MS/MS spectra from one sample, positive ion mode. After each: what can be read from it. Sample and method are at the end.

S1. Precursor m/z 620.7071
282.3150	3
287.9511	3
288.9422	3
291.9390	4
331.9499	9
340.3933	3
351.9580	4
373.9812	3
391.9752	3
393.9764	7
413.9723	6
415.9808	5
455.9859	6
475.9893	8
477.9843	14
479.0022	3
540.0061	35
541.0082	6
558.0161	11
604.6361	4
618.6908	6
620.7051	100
Likely inorganic or metal-containing ion. RT = 592 s

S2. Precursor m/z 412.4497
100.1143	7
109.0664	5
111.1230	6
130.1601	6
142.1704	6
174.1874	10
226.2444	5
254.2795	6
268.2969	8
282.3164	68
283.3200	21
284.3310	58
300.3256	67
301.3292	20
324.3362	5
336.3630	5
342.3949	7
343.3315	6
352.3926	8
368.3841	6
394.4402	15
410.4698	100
Ion formula probably C27H58NO+. A better scan would help confirm this. RT = 593 s.
Peaks: 130.1601 = C8H20N+; 174.1874 = C10H24NO+; 282.3164 = C19H40N+ loss of C8H18O; 284.3310 = C19H42N+ loss of C8H16O; 300.3256 = C19H42NO+ loss of C8H16; 394.4402 = C27H56N+ loss of H2O

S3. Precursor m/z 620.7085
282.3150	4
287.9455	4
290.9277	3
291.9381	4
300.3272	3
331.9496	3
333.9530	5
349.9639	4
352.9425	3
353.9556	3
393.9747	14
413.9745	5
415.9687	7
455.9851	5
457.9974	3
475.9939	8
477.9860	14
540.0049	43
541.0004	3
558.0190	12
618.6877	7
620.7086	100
Likely inorganic or metal-containing ion. RT = 593 s

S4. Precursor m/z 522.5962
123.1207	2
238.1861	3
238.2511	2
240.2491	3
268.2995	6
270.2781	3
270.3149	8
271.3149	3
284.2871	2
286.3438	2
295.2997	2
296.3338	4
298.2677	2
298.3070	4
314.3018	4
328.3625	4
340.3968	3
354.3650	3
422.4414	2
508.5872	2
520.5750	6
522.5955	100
Ion formula C36H76N+; adduct and structure open. RT = 597 s

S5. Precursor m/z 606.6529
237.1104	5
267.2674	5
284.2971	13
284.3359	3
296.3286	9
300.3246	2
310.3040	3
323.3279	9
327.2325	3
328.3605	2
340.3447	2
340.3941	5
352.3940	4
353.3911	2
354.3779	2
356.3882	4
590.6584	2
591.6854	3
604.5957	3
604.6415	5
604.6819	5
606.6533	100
Likely siloxane background ion. A better scan would help confirm this. RT = 598 s

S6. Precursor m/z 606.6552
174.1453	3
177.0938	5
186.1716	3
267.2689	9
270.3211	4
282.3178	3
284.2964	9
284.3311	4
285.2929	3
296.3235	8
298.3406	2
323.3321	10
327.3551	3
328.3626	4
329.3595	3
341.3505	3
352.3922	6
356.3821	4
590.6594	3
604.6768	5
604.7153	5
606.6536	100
Likely siloxane background ion. A better scan would help confirm this. RT = 599 s

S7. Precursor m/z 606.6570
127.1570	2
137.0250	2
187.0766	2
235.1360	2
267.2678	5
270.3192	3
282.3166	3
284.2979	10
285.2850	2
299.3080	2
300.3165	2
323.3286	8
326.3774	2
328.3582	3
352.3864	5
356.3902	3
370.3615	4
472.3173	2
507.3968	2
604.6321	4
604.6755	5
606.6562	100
Likely siloxane background ion. A better scan would help confirm this. RT = 600 s

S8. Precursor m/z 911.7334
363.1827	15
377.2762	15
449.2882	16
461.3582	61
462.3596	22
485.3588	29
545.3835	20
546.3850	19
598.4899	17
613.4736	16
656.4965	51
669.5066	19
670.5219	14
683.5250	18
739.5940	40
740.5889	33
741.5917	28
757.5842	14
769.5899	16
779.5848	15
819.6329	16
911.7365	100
No confident formula. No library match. RT = 602 s

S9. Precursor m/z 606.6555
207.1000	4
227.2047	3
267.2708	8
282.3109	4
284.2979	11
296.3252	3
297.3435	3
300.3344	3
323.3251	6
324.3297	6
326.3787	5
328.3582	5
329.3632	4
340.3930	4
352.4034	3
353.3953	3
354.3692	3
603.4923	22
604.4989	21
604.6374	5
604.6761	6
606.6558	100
Likely siloxane background ion. A better scan would help confirm this. RT = 605 s

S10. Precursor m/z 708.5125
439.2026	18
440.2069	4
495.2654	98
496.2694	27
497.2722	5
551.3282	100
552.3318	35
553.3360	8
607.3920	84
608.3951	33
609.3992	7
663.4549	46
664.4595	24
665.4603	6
Ranked ion formulas (unconfirmed): C37H75NO9P+ (85% of fragment height). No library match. RT = 610 s

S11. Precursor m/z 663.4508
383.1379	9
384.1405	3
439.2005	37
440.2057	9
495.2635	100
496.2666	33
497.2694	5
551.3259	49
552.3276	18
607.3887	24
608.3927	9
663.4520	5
Ion formula probably C42H64O4P+. Another ion of the same compound would help confirm this. RT = 612 s

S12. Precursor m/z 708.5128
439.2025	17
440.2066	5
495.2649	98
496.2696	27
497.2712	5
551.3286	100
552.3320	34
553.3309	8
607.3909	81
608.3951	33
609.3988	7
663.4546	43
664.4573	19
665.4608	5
Ranked ion formulas (unconfirmed): C37H75NO9P+ (90% of fragment height). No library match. RT = 615 s

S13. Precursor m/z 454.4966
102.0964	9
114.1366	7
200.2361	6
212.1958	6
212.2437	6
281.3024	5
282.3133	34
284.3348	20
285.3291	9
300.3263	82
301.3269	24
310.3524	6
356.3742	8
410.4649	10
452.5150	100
Ion formula probably C30H64NO+. A better scan would help confirm this. RT = 617 s

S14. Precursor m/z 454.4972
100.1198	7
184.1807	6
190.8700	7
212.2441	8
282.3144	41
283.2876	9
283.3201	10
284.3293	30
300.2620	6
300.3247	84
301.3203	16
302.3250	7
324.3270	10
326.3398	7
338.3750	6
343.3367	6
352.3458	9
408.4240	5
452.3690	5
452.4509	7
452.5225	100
Ion formula probably C30H64NO+. A better scan would help confirm this. RT = 618 s

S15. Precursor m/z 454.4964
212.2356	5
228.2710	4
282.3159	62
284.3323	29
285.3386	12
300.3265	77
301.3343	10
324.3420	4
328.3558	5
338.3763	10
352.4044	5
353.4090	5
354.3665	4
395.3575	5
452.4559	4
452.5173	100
Ion formula probably C30H64NO+. A better scan would help confirm this. RT = 619 s.
Peaks: 282.3159 = C19H40N+ loss of C11H24O; 284.3323 = C19H42N+ loss of C11H22O; 300.3265 = C19H42NO+ loss of C11H22

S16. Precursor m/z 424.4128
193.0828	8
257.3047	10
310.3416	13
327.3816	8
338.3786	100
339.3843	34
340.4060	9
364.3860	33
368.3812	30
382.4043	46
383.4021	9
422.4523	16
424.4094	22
Ion formula probably C27H54NO2+. A better scan would help confirm this. RT = 622 s.
Peaks: 338.3786 = C23H48N+ loss of C4H6O2; 382.4043 = C25H52NO+ loss of C2H2O

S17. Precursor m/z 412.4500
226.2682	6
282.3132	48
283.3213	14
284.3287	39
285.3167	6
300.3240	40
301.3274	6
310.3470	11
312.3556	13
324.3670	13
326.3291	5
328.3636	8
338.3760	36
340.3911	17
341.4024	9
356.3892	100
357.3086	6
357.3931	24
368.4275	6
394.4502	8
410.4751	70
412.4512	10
Ion formula probably C27H58NO+. A better scan would help confirm this. RT = 628 s

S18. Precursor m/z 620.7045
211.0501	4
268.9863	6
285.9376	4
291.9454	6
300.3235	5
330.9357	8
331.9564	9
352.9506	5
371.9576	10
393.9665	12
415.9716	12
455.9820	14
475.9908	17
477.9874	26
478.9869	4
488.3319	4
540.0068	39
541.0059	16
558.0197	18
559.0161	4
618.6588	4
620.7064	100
Likely inorganic or metal-containing ion. RT = 635 s

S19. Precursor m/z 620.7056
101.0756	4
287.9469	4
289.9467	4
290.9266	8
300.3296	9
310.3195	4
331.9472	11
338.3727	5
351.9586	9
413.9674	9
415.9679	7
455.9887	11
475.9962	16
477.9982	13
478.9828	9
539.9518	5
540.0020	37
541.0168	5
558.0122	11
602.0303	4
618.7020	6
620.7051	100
Likely inorganic or metal-containing ion. A better scan would help confirm this. RT = 638 s

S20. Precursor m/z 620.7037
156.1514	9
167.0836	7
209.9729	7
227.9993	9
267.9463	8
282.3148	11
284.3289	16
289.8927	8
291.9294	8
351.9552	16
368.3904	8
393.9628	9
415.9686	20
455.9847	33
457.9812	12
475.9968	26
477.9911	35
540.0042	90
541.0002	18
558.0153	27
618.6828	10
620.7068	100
Likely inorganic or metal-containing ion. A better scan would help confirm this. RT = 639 s

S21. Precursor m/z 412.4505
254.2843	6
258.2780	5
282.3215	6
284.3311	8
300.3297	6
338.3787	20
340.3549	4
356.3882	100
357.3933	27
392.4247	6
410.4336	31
Ion formula C27H58NO+; adduct and structure open. A better scan would help confirm this. RT = 640 s.
Peaks: 254.2843 = C17H36N+ loss of C10H22O; 284.3311 = C19H42N+ loss of C8H16O; 300.3297 = C19H42NO+ loss of C8H16; 338.3787 = C23H48N+ loss of C4H10O; 356.3882 = C23H50NO+ loss of C4H8

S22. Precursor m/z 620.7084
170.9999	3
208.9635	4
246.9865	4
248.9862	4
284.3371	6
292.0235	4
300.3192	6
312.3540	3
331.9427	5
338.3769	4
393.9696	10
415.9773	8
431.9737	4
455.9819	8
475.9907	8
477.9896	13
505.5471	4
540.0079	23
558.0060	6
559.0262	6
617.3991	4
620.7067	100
Likely inorganic or metal-containing ion. A better scan would help confirm this. RT = 641 s

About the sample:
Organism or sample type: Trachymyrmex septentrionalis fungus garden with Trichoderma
MS platform: impact
Preparation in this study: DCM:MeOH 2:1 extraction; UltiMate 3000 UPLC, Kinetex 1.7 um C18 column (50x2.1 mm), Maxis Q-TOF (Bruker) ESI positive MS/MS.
Extract: dichloromethane-methanol 2:1
Material: fungus garden
Treatment: Trichoderma sp. JKS1879
Dataset: Trachymyrmex septentrionalis fungus garden colonized with Trichoderma sp JKS1879 JKS1921 and JKS1884
Tags: Fungus garden, Trichoderma
